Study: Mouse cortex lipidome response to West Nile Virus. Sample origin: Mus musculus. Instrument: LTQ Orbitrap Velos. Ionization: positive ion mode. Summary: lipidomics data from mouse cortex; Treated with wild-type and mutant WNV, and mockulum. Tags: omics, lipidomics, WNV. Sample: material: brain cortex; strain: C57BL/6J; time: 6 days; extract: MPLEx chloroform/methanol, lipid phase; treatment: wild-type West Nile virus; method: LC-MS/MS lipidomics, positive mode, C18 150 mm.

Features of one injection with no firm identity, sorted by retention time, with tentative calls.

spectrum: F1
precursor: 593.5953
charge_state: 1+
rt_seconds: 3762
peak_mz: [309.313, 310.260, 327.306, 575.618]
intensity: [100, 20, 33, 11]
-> Composition C38H77N2O2+; not identified further. A better scan would help confirm this.

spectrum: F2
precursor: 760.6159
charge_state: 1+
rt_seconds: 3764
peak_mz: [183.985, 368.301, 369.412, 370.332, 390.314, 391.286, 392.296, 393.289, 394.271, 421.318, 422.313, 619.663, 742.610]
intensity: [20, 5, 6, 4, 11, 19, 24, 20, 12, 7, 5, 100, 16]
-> Best ion formula, uncertain: C43H87NO7P+. A better scan would help confirm this. Estimated probability 0.70.
Fragment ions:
- m/z 370.332 C22H44NO3+
- m/z 742.610 C43H85NO6P+ (loss of H2O)

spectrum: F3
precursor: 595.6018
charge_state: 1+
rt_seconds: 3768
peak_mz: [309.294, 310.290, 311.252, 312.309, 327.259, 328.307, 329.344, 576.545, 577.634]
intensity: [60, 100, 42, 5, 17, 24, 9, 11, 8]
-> Best ion formula, uncertain: C38H77N2O2+. What was isolated is the M+2 isotope of that ion.

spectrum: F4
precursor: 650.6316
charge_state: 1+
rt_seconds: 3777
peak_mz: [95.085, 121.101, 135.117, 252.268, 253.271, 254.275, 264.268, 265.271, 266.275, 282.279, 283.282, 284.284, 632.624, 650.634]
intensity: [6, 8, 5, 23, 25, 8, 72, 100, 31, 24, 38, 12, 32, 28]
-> Reads as inorganic or metal-containing ion. A better scan would help confirm this. Estimated probability 0.78.

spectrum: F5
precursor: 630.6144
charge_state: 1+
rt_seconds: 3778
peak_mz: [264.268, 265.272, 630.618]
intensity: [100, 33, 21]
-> C42H80NO2+; most likely C42H81NO3 as [M+H-H2O]+. No structure assigned. Estimated probability 0.84.
Fragment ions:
- m/z 264.268 C18H34N+
- m/z 630.618 C42H80NO2+ precursor

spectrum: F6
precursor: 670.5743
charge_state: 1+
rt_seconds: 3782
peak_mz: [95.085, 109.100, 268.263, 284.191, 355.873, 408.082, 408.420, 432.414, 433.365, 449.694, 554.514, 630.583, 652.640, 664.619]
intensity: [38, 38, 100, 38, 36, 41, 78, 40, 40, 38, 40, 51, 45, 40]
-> Best ion formula, uncertain: C43H76NO4+. Estimated probability 0.65.
Fragment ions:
- m/z 95.085 C7H11+
- m/z 109.100 C8H13+
- m/z 268.263 C17H34NO+
- m/z 408.420 C27H54NO+
- m/z 433.365 C28H49O3+
- m/z 554.514 C34H68NO4+

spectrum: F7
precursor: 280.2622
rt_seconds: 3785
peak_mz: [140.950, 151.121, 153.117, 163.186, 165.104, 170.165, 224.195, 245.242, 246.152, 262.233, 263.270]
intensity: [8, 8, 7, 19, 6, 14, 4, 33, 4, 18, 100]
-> Composition C18H34NO+; not identified further. A better scan would help confirm this. Some main peaks are unassigned, so the spectrum may be mixed.

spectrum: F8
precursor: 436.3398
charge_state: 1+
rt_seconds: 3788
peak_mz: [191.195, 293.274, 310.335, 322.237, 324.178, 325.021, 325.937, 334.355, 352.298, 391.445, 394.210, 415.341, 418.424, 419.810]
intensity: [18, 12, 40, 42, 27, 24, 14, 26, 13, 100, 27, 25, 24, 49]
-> Best ion formula, uncertain: C26H46NO4+. A better scan would help confirm this.

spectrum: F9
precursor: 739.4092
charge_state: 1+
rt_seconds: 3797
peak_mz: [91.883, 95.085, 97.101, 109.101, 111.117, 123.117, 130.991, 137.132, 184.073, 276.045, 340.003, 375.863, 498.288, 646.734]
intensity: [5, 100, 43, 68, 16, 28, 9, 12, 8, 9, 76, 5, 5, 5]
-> Low-mass fragments fit 137.132 C10H17+, 123.117 C9H15+, 111.117 C8H15+, 109.101 C8H13+, 97.101 C7H13+, 95.085 C7H11+.

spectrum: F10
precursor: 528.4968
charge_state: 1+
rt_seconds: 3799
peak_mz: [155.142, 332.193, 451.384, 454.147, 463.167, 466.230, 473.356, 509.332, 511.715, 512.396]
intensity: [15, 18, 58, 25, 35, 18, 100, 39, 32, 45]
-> Best ion formula, uncertain: C32H66NO4+. A better scan would help confirm this.

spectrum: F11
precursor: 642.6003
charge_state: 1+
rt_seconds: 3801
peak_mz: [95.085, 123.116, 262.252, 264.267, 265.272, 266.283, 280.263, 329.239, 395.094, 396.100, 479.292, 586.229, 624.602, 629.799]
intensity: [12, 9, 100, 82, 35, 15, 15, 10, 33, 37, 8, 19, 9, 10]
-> Best ion formula, uncertain: C39H80NO5+. A better scan would help confirm this. Estimated probability 0.83.
Fragment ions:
- m/z 95.085 C7H11+
- m/z 123.116 C9H15+
- m/z 262.252 C18H32N+
- m/z 264.267 C18H34N+
- m/z 266.283 C18H36N+
- m/z 280.263 C18H34NO+

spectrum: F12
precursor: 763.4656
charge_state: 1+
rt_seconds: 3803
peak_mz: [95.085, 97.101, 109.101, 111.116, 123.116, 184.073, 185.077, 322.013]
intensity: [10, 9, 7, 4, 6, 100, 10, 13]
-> Low-mass fragments fit 123.116 C9H15+, 109.101 C8H13+, 97.101 C7H13+, 95.085 C7H11+.

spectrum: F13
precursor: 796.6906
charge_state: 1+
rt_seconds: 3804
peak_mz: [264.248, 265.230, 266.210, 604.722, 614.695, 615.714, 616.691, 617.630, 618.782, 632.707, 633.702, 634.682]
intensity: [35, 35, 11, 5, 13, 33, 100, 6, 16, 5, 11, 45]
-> Composition C48H92NO7+; not identified further. What was isolated is the M+2 isotope of that ion.

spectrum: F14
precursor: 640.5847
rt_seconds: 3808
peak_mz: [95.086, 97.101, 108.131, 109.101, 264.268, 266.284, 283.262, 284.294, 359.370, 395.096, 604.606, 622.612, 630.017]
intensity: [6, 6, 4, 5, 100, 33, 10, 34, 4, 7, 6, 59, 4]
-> Tentatively the lipid Cer 39:1;O4 (C39H77NO5, [M+H]+). Estimated probability 0.79.
Fragment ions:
- m/z 95.086 C7H11+
- m/z 97.101 C7H13+
- m/z 109.101 C8H13+
- m/z 264.268 C18H34N+
- m/z 266.284 C18H36N+
- m/z 283.262 C18H35O2+
- m/z 284.294 C18H38NO+

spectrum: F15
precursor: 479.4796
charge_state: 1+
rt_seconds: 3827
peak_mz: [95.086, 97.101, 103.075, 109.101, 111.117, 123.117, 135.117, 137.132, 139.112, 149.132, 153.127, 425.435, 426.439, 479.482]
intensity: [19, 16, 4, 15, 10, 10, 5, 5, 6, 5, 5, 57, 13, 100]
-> Best ion formula, uncertain: C32H63O2+. Estimated probability 0.58.
Fragment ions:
- m/z 95.086 C7H11+
- m/z 97.101 C7H13+
- m/z 103.075 C5H11O2+
- m/z 109.101 C8H13+
- m/z 111.117 C8H15+
- m/z 123.117 C9H15+
- m/z 135.117 C10H15+
- m/z 137.132 C10H17+
- m/z 139.112 C9H15O+
- m/z 149.132 C11H17+
- m/z 153.127 C10H17O+
- m/z 425.435 C28H57O2+ (loss of C4H6)
- m/z 479.482 C32H63O2+ precursor

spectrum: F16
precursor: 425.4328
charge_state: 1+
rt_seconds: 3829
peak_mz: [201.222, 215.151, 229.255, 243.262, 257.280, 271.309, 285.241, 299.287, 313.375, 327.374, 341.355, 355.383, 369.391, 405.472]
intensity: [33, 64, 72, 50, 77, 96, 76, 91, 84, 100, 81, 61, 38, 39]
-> Best ion formula, uncertain: C28H57O2+. Some main peaks are unassigned, so the spectrum may be mixed.

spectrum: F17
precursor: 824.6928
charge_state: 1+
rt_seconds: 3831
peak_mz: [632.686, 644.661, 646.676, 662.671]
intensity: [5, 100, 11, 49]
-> Composition C49H94NO8+; not identified further. A better scan would help confirm this.

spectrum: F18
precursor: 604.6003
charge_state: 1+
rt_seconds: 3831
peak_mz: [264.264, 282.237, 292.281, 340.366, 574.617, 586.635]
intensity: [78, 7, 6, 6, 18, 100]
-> Best ion formula, uncertain: C40H78NO2+. Some main peaks are unassigned, so the spectrum may be mixed.

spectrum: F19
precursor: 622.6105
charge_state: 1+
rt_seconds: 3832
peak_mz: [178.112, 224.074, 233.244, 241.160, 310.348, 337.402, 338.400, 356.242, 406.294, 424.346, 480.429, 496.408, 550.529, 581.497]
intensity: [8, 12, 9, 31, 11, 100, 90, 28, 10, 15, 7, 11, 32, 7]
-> Best ion formula, uncertain: C40H80NO3+. Some main peaks are unassigned, so the spectrum may be mixed.

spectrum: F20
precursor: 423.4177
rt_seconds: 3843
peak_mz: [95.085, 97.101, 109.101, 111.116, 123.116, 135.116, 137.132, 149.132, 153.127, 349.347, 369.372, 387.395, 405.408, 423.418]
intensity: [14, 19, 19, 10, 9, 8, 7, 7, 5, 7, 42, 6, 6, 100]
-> Best ion formula, uncertain: C28H55O2+. A better scan would help confirm this. Estimated probability 0.83.
Fragment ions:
- m/z 95.085 C7H11+
- m/z 97.101 C7H13+
- m/z 109.101 C8H13+
- m/z 111.116 C8H15+
- m/z 123.116 C9H15+
- m/z 135.116 C10H15+
- m/z 137.132 C10H17+
- m/z 149.132 C11H17+
- m/z 153.127 C10H17O+
- m/z 349.347 C24H45O+ (loss of C4H10O)
- m/z 369.372 C24H49O2+ (loss of C4H6)
- m/z 405.408 C28H53O+ (loss of H2O)
- m/z 423.418 C28H55O2+ precursor

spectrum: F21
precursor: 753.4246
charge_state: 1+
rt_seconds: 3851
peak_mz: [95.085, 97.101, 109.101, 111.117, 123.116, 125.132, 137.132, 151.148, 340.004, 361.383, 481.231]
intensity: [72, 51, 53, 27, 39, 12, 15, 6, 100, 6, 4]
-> Low-mass fragments fit 151.148 C11H19+, 137.132 C10H17+, 125.132 C9H17+, 123.116 C9H15+, 111.117 C8H15+, 109.101 C8H13+, 97.101 C7H13+, 95.085 C7H11+.

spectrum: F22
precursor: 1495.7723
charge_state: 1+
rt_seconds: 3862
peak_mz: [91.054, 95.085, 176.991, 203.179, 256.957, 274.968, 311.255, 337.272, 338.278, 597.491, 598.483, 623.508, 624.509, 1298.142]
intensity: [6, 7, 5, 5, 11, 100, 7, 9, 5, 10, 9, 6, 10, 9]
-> Low-mass fragments fit 95.085 C7H11+, 91.054 C7H7+.

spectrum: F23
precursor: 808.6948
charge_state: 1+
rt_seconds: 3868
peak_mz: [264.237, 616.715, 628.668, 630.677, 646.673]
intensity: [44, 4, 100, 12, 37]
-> Composition C49H94NO7+; not identified further. A better scan would help confirm this.

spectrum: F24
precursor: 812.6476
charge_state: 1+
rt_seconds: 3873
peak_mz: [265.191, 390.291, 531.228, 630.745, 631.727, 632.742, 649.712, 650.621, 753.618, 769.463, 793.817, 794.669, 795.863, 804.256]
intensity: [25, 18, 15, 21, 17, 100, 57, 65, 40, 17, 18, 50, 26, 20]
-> Composition C47H91NO7P+; not identified further. A better scan would help confirm this.

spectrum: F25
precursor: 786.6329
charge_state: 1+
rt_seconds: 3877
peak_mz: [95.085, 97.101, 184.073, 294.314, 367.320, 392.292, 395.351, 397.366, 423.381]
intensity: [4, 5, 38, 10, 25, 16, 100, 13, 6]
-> Tentatively the lipid PE O-40:2 (C45H88NO7P, [M+H]+). Estimated probability 0.54.
Fragment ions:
- m/z 95.085 C7H11+
- m/z 97.101 C7H13+
- m/z 184.073 C5H15NO4P+
- m/z 294.314 C20H40N+
- m/z 367.320 C23H43O3+
- m/z 392.292 C20H43NO4P+
- m/z 395.351 C25H47O3+
- m/z 397.366 C25H49O3+
- m/z 423.381 C27H51O3+

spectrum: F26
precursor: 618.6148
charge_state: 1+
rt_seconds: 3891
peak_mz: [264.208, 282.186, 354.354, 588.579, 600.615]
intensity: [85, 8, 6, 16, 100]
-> Composition C41H80NO2+; not identified further. A better scan would help confirm this.

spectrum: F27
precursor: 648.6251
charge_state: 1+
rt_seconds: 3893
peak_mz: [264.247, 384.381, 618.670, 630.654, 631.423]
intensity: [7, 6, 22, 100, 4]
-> Reads as inorganic or metal-containing ion. Estimated probability 0.80.

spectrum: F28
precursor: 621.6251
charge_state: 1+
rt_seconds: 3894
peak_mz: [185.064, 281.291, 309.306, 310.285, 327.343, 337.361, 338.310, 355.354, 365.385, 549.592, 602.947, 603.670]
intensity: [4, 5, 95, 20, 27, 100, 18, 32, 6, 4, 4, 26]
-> Composition C40H81N2O2+; not identified further. A better scan would help confirm this.

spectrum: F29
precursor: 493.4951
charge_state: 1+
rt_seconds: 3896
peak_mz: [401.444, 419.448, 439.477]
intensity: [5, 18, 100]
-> Best ion formula, uncertain: C33H65O2+. This ion alone may not settle the call. Some main peaks are unassigned, so the spectrum may be mixed.
